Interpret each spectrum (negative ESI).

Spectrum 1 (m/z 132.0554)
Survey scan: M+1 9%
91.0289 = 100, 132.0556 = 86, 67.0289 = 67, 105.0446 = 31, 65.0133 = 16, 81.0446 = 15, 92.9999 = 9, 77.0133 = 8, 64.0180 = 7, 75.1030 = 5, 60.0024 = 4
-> Neutral losses: HCN to 105.0446. Fragments with one fitting formula: 105.0446 C6H5N2-, 91.0289 C5H3N2-, 64.0180 C4H2N-. It comes off at 0.2 min. Energy setting: 35.

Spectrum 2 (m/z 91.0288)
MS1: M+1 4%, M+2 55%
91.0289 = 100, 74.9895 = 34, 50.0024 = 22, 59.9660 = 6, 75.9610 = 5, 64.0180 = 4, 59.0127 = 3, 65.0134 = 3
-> Neutral losses: HCN to 64.0180. Fragments with one fitting formula: 64.0180 C4H2N-. It comes off at 0.2 min. Energy setting: 35.

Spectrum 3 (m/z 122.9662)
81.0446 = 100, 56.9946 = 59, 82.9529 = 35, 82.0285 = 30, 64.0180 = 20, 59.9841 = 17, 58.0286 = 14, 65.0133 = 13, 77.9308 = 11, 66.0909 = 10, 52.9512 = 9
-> Not annotated. It comes off at 0.4 min. Energy setting: 35.

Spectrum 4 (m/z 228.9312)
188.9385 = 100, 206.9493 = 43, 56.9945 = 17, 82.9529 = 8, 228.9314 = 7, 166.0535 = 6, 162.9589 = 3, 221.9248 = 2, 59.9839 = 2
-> Likely inorganic or metal-containing ion. Confidence 0.80. It comes off at 0.6 min. Energy setting: 35.

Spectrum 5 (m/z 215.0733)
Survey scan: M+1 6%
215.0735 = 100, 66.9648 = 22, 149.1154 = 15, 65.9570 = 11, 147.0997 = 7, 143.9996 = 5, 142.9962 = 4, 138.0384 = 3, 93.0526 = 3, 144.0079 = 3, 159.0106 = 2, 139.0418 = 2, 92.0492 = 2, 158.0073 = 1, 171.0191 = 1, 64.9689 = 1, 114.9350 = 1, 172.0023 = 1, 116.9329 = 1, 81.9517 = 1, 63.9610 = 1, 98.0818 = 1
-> No annotation. It comes off at 0.3 min. Energy setting: 35.

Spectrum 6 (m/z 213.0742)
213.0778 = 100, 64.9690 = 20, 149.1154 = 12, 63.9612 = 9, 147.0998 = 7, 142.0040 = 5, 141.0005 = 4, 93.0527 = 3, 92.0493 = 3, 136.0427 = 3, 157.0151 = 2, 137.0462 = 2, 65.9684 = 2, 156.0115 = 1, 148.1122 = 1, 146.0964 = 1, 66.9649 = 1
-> Fragments with one fitting formula: 92.0493 C6H6N-. The spectrum may be mixed. It comes off at 0.5 min. Energy setting: 35.

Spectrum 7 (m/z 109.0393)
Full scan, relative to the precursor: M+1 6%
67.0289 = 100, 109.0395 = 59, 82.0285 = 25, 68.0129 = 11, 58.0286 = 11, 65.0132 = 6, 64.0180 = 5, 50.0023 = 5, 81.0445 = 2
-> Neutral losses: HCN to 82.0285, C2H2O to 67.0289. Fragments with one fitting formula: 82.0285 C4H4NO-, 68.0129 C3H2NO-, 67.0289 C3H3N2-, 64.0180 C4H2N-. It comes off at 0.2 min. Energy setting: 35.

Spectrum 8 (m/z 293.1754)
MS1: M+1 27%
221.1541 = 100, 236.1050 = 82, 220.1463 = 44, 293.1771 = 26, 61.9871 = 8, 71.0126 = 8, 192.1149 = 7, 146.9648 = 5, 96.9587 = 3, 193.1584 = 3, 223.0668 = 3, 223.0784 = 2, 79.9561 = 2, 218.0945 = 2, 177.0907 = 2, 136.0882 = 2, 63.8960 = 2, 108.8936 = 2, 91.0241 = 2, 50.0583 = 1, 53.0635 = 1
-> The ion is C17H25O4-. This scan alone may not settle the call. It comes off at 0.7 min. Energy setting: 35.

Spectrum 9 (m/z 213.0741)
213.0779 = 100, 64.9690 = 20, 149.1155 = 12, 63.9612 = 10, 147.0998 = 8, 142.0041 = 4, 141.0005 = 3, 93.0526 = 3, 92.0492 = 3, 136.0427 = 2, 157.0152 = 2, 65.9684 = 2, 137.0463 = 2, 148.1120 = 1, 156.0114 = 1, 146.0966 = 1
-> Fragments with one fitting formula: 92.0492 C6H6N-. The spectrum may be mixed. It comes off at 0.3 min. Energy setting: 35.

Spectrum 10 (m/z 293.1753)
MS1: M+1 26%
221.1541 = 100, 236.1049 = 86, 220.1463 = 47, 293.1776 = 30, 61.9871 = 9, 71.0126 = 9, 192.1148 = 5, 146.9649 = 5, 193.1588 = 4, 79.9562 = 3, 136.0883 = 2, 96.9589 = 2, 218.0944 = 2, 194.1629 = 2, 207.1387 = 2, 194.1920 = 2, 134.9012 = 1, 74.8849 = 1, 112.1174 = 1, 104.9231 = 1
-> The ion is C17H25O4-. This scan alone may not settle the call. It comes off at 0.5 min. Energy setting: 35.

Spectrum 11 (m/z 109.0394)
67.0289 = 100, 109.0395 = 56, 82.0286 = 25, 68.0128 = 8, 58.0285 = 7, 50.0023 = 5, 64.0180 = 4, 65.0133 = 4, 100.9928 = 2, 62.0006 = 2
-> Neutral losses: HCN to 82.0286, C2H2O to 67.0289. Fragments with one fitting formula: 82.0286 C4H4NO-, 68.0128 C3H2NO-, 67.0289 C3H3N2-. It comes off at 0.4 min. Energy setting: 35.

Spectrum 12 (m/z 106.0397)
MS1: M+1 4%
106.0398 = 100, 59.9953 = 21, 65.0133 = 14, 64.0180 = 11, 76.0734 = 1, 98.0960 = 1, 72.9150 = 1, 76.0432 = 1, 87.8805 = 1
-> Fragments with one fitting formula: 64.0180 C4H2N-. It comes off at 0.2 min. Energy setting: 35.

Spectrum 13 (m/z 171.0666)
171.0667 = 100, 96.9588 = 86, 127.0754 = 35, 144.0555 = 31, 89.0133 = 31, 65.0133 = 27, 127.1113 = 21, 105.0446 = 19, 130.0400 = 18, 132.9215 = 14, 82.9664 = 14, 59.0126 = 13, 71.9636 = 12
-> The ion is C9H7N4-. May be an in-source fragment. The spectrum may be mixed. It comes off at 0.4 min. Energy setting: 35.

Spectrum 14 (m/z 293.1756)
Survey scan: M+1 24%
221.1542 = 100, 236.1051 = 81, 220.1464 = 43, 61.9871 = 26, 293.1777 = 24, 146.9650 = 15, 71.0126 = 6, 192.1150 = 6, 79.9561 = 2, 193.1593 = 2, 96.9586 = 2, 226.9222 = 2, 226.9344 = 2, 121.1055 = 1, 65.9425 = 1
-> The ion is C17H25O4-. This scan alone may not settle the call. It comes off at 0.1 min. Energy setting: 35.

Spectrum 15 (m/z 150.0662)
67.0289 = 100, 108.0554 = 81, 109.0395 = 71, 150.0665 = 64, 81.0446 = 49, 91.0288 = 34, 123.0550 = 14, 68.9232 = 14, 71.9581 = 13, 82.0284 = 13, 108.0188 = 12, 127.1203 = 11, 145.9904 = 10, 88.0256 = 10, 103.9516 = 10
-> Candidate ion formulas, none certain: C7H8N3O-, score 0.72. If right, neutral C7H9N3O, [M-H]-. Under C7H8N3O-: main product ions: 123.0550 C6H7N2O-, 109.0395 C5H5N2O-, 108.0554 C5H6N3-, 108.0188 C4H2N3O-, 91.0288 C5H3N2-, 82.0284 C4H4NO-, 81.0446 C4H5N2-, 67.0289 C3H3N2-. Neutral losses: HCN to 123.0550, C2H2O to 108.0554, C3H6 to 108.0188. It comes off at 0.6 min. Energy setting: 35.

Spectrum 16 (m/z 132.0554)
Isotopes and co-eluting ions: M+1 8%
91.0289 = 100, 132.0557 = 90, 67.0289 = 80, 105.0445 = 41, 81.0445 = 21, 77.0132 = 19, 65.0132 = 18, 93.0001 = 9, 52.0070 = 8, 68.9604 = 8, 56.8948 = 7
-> Neutral losses: HCN to 105.0445. Fragments with one fitting formula: 105.0445 C6H5N2-, 91.0289 C5H3N2-. It comes off at 0.4 min. Energy setting: 35.

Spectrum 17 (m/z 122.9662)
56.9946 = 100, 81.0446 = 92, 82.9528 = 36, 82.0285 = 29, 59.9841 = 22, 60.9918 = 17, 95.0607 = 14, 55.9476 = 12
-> Not annotated. It comes off at 0.6 min. Energy setting: 35.

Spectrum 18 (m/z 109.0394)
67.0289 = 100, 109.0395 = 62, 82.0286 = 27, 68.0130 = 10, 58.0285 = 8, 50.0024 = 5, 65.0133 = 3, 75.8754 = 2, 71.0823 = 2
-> Neutral losses: HCN to 82.0286, C2H2O to 67.0289. Fragments with one fitting formula: 82.0286 C4H4NO-, 68.0130 C3H2NO-, 67.0289 C3H3N2-. It comes off at 0.6 min. Energy setting: 35.

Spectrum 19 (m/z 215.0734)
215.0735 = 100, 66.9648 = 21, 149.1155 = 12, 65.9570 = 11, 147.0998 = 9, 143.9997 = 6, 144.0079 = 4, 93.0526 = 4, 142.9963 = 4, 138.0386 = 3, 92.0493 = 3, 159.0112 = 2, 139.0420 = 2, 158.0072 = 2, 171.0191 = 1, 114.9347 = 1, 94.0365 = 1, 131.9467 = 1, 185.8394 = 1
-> No annotation. It comes off at 0.5 min. Energy setting: 35.

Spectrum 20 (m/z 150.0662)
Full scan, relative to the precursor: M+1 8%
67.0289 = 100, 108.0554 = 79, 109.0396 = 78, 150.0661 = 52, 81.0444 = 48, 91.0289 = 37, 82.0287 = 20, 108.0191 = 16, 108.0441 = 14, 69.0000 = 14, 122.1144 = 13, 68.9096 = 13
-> Candidate ion formulas, none certain: C7H8N3O-, score 0.83. If right, neutral C7H9N3O, [M-H]-. Under C7H8N3O-: main product ions: 109.0396 C5H5N2O-, 108.0554 C5H6N3-, 108.0441 C6H6NO-, 108.0191 C4H2N3O-, 91.0289 C5H3N2-, 82.0287 C4H4NO-, 81.0444 C4H5N2-, 67.0289 C3H3N2-. Neutral losses: C2H2O to 108.0554, C3H6 to 108.0191. It comes off at 0.4 min. Energy setting: 35.

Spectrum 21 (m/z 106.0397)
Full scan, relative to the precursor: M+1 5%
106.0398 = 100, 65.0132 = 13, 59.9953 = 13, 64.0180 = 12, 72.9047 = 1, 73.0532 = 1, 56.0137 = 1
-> Fragments with one fitting formula: 64.0180 C4H2N-. It comes off at 0.4 min. Energy setting: 35.

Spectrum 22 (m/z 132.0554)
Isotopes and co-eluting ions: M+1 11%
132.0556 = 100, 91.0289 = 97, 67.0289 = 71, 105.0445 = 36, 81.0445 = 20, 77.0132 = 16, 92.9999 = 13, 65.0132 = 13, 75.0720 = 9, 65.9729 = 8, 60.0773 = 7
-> Neutral losses: HCN to 105.0445. Fragments with one fitting formula: 105.0445 C6H5N2-, 91.0289 C5H3N2-. It comes off at 0.6 min. Energy setting: 35.

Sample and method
Acquired on: Q Exactive
Study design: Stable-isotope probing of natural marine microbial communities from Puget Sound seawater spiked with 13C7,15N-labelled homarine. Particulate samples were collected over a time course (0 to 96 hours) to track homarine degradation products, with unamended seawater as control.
Method: HILIC negative mode DDA
Treatment: 13C7,15N-labelled homarine
Dose: 90 nM
Time: 96 hours
Setting: Puget Sound seawater, 8 m depth, summer
Material: marine particulate matter on filter
Latitude and longitude as deposited: 48.15 N, 123.01 W
Dataset: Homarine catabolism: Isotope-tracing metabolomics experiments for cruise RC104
